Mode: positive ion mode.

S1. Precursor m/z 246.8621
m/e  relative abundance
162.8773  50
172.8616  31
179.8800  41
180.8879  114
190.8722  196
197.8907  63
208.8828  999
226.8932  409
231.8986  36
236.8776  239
Likely inorganic or metal-containing ion.

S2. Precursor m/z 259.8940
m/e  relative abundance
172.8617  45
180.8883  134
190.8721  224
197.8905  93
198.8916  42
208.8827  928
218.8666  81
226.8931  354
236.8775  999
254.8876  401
Likely inorganic or metal-containing ion.

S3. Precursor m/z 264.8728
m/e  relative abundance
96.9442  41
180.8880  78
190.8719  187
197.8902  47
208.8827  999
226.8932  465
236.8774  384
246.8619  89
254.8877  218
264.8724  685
Likely inorganic or metal-containing ion.

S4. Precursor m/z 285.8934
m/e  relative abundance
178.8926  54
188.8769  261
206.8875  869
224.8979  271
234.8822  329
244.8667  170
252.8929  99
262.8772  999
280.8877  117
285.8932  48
Likely inorganic or metal-containing ion.

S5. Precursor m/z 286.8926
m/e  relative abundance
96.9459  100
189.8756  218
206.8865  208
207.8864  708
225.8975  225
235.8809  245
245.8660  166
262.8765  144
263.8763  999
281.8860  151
Likely inorganic or metal-containing ion.

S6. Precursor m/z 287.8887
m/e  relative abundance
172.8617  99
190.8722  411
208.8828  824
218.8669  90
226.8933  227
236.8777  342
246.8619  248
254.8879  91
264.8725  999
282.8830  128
Likely inorganic or metal-containing ion.

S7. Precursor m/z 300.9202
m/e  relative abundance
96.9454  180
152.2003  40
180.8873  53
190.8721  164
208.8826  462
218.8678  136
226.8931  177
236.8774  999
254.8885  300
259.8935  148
Likely inorganic or metal-containing ion.

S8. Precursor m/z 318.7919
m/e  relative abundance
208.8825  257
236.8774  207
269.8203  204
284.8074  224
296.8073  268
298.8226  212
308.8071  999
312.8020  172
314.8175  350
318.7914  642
Likely inorganic or metal-containing ion.

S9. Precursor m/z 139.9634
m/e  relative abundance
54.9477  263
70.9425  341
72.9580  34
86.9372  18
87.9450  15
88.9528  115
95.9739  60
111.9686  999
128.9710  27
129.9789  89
Likely inorganic or metal-containing ion.

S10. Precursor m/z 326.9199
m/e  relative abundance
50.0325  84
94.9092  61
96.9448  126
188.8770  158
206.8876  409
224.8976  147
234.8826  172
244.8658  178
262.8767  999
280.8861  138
Likely inorganic or metal-containing ion.

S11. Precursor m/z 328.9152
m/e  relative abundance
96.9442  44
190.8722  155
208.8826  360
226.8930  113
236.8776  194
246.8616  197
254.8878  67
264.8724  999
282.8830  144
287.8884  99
Likely inorganic or metal-containing ion.

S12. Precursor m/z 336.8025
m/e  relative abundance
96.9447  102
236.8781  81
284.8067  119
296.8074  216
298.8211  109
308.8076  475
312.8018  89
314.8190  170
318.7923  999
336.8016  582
Likely inorganic or metal-containing ion.

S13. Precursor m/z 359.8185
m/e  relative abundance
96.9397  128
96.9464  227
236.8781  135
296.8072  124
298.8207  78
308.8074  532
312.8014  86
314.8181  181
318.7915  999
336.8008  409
Likely inorganic or metal-containing ion.

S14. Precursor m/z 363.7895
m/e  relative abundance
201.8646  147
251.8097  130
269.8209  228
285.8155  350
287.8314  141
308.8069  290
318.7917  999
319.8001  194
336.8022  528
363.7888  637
Likely inorganic or metal-containing ion.

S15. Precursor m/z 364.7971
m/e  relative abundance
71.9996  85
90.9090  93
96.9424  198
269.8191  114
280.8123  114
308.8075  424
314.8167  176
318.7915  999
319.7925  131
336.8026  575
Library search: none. No formula scored well. Losses from the precursor: CO to 336.8026, CH2O2 to 318.7915.

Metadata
Run details: a blank or control run
